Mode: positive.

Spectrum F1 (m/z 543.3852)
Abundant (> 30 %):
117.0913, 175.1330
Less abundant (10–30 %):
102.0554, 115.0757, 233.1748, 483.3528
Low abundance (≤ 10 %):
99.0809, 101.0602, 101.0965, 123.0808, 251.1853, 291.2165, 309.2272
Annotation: By mass alone: 117.0913 C6H13O2+, 115.0757 C6H11O2+, 102.0554 C4H8NO2+. Ranked ion formulas (unconfirmed): C25H55N2O10+ (91% of fragment height). Eluted at 474 s.

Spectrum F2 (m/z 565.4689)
Abundant (> 30 %):
100.1125 [C6H14N+], 565.4688 [C32H61N4O4+ precursor]
Less abundant (10–30 %):
265.2274 [C16H29N2O+], 282.2540 [C16H32N3O+], 547.4583 [C32H59N4O3+]
Low abundance (≤ 10 %):
83.0861 [C6H11+], 121.1014, 138.1279 [C9H16N+], 184.1333 [C10H18NO2+], 266.2112 [C14H26N4O+•], 283.2379 [C16H31N2O2+], 284.2214, 364.3320, 365.3164 [C22H41N2O2+], 382.3427, 447.3690, 468.9778, 529.4473
Annotation: Tentative composition C32H61N4O4+. Eluted at 475 s.

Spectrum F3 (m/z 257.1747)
Abundant (> 30 %):
175.1481 [C13H19+], 193.1587 [C13H21O+], 221.1535 [C14H21O2+], 257.1746 [C14H25O4+ precursor]
Less abundant (10–30 %):
95.0860 [C7H11+], 97.0652 [C6H9O+], 119.0857 [C9H11+], 133.1012 [C10H13+], 135.1168 [C10H15+]
Low abundance (≤ 10 %):
81.0704 [C6H9+], 85.0653 [C5H9O+], 107.0859 [C8H11+], 109.1014 [C8H13+], 121.1014, 123.0806, 137.0961 [C9H13O+], 203.1430 [C14H19O+], 239.1637
Annotation: A weak lead: FA 14:2;O2, C14H24O4, [M+H]+. Eluted at 478 s.

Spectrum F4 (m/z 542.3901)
Abundant (> 30 %):
101.0602 [C5H9O2+], 103.0759 [C5H11O2+], 115.0758 [C6H11O2+], 117.0914 [C6H13O2+], 161.1174 [C8H17O3+]
Less abundant (10–30 %):
97.0654 [C6H9O+], 175.1331 [C9H19O3+], 219.1592 [C11H23O4+]
Low abundance (≤ 10 %):
87.0446 [C4H7O2+], 87.0810 [C5H11O+], 99.0809 [C6H11O+], 101.0967 [C6H13O+], 107.0860, 123.0807, 159.1017 [C8H15O3+], 173.1174 [C9H17O3+], 233.1740, 277.2020 [C14H29O5+]
Annotation: Tentative composition C26H56NO10+. Eluted at 481 s.

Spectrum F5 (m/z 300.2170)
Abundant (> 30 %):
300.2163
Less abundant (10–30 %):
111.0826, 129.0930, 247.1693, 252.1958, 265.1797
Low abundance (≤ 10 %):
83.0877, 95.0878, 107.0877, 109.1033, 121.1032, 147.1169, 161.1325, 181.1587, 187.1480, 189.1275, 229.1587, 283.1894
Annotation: Composition C16H30NO4+; not identified further. Eluted at 483 s.

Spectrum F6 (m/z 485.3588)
Abundant (> 30 %):
100.1126 [C6H14N+], 184.1334 [C10H18NO2+], 266.2115 [C16H28NO2+], 283.2381 [C16H31N2O2+], 284.2220 [C16H30NO3+], 467.3481 [C26H47N2O5+], 485.3598 [C26H49N2O6+ precursor]
Less abundant (10–30 %):
83.0862 [C6H11+], 101.0602 [C5H9O2+], 121.1015, 138.1278 [C9H16N+], 265.2275 [C16H29N2O+], 301.2486 [C16H33N2O3+]
Low abundance (≤ 10 %):
109.0652 [C7H9O+], 115.0757 [C6H11O2+], 123.0807, 166.1227 [C10H16NO+], 249.1850 [C16H25O2+]
Annotation: [M+H]+ of C26H48N2O6; a weak lead is O=C(O)CCCCCCCCC(=O)NCCCCCCNC(=O)CCCCCCCCC(=O)O or something close to it. Eluted at 484 s.
Structure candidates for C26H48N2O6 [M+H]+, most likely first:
  0.16 O=C(O)CCCCCCCCC(=O)NCCCCCCNC(=O)CCCCCCCCC(=O)O
  0.84 something else

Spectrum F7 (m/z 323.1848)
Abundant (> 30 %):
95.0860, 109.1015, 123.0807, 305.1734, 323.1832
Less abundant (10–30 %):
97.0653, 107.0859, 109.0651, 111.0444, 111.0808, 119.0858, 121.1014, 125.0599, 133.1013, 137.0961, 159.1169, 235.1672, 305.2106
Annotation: By mass alone: 159.1169 C12H15+, 137.0961 C9H13O+, 133.1013 C10H13+, 125.0599 C7H9O2+, 119.0858 C9H11+, 111.0808 C7H11O+, 111.0444 C6H7O2+, 109.1015 C8H13+, 109.0651 C7H9O+, 107.0859 C8H11+, 97.0653 C6H9O+, 95.0860 C7H11+. Eluted at 486 s.

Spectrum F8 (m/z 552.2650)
Abundant (> 30 %):
87.0446 [C4H7O2+], 155.0704 [C8H11O3+]
Less abundant (10–30 %):
173.0810 [C8H13O4+], 191.0914 [C8H15O5+], 241.1069 [C12H17O5+], 259.1176 [C12H19O6+], 345.1545 [C16H25O8+]
Low abundance (≤ 10 %):
105.0551 [C4H9O3+], 277.1281 [C12H21O7+], 363.1646
Annotation: [M+NH4]+ of C24H38O13, probably CC(O)CC(=O)OC(C)CC(=O)OC(C)CC(=O)OC(C)CC(=O)OC(C)CC(=O)OC(C)CC(=O)O. Likely class: Carboxylic acids and derivatives. Eluted at 487 s.
Structure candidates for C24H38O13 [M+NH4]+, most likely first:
  0.76 CC(O)CC(=O)OC(C)CC(=O)OC(C)CC(=O)OC(C)CC(=O)OC(C)CC(=O)OC(C)CC(=O)O
  0.24 something else

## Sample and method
Organism listed for the study: Bacillariophyta
Instrument: Q Exactive
Preparation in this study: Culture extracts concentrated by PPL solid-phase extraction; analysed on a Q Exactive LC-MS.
Extract: PPL solid-phase extraction
Study: Non-targeted metabolomics of diatom culture extracts
Keywords: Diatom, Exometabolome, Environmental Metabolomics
